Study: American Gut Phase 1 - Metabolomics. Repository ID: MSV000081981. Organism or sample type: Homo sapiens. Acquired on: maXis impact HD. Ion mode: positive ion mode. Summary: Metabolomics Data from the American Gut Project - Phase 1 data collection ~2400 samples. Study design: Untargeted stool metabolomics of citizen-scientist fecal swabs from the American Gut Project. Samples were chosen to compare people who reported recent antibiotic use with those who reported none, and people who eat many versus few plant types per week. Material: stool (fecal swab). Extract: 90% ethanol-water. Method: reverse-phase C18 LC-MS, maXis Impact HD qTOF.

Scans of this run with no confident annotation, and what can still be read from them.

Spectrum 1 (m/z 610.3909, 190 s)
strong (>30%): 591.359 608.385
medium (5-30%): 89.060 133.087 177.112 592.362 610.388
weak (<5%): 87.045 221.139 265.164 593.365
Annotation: Small ions: 133.087 C6H13O3+, 89.060 C4H9O2+. No formula scored well. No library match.

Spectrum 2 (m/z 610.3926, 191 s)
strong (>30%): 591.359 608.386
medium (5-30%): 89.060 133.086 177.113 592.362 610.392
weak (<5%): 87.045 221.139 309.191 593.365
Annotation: Small ions: 133.086 C6H13O3+, 89.060 C4H9O2+. No formula scored well. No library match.

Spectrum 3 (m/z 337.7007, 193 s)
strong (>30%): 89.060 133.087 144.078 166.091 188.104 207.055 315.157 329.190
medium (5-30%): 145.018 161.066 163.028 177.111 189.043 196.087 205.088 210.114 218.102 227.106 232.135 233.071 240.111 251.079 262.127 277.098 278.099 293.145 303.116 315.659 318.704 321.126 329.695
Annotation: Small ions: 133.087 C6H13O3+, 89.060 C4H9O2+. No formula scored well. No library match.

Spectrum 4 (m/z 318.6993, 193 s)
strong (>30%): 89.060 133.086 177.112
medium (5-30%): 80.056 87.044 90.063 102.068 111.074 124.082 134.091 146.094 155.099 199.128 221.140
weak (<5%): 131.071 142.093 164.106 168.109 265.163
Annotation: Small ions: 89.060 C4H9O2+, 87.044 C4H7O2+. No formula scored well. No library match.

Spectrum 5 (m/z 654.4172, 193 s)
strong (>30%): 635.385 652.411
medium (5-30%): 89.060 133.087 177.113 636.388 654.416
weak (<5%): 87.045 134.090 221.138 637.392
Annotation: Tentatively HO-PEG14-OH, OCCOCCOCCOCCOCCOCCOCCOCCOCCOCCOCCOCCOCCOCCO (C28H58O15, [M+NH4]+). The selected precursor is its M+2 isotope peak.

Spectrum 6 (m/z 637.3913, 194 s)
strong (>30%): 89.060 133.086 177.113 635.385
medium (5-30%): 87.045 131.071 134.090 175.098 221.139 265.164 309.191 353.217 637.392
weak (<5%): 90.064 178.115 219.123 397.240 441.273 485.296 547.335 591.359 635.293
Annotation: Tentatively HO-PEG14-OH, OCCOCCOCCOCCOCCOCCOCCOCCOCCOCCOCCOCCOCCOCCO (C28H58O15, [M+H]+). The selected precursor is its M+2 isotope peak.

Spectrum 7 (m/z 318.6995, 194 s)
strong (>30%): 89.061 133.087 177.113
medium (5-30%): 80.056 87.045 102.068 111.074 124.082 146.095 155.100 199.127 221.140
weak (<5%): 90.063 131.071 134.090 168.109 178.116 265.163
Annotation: No formula scored well. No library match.

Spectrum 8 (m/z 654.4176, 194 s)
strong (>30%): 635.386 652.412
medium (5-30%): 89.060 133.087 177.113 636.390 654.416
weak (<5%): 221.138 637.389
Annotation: [M+NH4]+ of C28H58O15, probably HO-PEG14-OH, OCCOCCOCCOCCOCCOCCOCCOCCOCCOCCOCCOCCOCCOCCO. The selected precursor is its M+2 isotope peak.

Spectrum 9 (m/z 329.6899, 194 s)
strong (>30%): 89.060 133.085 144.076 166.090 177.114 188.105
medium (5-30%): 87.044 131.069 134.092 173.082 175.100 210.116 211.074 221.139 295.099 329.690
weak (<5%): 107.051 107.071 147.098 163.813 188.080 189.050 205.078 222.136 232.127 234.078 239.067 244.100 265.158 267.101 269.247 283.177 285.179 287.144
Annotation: Small ions: 89.060 C4H9O2+, 87.044 C4H7O2+. No formula scored well. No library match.

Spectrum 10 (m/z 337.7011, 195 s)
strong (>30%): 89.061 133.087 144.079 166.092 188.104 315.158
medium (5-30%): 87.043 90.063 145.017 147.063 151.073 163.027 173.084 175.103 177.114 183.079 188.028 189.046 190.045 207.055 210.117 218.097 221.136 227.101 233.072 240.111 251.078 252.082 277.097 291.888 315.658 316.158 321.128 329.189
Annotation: Small ions: 89.061 C4H9O2+, 87.043 C4H7O2+. No formula scored well. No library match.

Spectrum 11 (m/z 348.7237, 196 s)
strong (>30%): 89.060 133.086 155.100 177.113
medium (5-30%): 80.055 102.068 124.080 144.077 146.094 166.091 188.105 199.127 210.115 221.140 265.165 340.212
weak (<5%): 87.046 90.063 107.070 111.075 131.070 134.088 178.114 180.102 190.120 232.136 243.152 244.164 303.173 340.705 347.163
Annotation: Small ions: 133.086 C6H13O3+, 89.060 C4H9O2+. No formula scored well. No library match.

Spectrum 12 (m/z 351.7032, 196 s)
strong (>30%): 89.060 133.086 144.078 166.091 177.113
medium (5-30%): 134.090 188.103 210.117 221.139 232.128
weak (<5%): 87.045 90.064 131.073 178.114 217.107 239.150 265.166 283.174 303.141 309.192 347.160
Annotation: Small ions: 133.086 C6H13O3+, 89.060 C4H9O2+. No formula scored well. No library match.

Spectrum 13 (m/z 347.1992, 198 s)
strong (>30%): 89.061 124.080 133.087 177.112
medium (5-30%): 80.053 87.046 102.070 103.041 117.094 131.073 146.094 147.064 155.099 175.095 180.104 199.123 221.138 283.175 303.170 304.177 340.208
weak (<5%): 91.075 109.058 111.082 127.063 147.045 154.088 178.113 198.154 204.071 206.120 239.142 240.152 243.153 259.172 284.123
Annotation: Probably not a sample metabolite as such: magnesium adduct ion, MgC18H31N2OS+.

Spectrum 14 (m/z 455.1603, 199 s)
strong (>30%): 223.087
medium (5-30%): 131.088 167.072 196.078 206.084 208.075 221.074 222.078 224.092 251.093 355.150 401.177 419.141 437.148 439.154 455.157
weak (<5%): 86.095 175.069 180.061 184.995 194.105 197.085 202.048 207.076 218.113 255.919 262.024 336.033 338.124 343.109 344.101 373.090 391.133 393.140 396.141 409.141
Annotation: Ion formula probably C22H24ClN6O3+. This scan alone may not settle the call.
Assigned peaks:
- m/z 197.085 C10H14ClN2+
- m/z 208.075 C14H10NO+
- m/z 355.150 C17H19N6O3+ (loss of C5H5Cl)
- m/z 437.148 C22H22ClN6O2+ (loss of H2O)
- m/z 455.157 precursor

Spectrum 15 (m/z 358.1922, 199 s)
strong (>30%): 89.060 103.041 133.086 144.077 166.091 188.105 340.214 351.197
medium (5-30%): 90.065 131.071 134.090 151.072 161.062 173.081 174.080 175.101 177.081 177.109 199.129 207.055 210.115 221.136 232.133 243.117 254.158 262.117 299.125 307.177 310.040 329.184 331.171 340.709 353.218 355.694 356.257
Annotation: Small ions: 133.086 C6H13O3+, 89.060 C4H9O2+. No formula scored well. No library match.
